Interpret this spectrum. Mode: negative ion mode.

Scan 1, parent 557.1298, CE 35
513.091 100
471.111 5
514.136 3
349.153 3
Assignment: Best ion formula, uncertain: C27H25O13-. This scan alone may not settle the call. Much of the strong signal is not assigned to this ion. tR 3341 s.

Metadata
Listed for the study as a whole: Petroselinum crispum, blank sample
MS platform: LTQ-FT (Thermo Fisher Scientific)
This injection: organism: Petroselinum crispum; tissue: shoot; treatment: greenhouse grown, 34S labeled
Data set: LC-MS analysis of parsley
Repository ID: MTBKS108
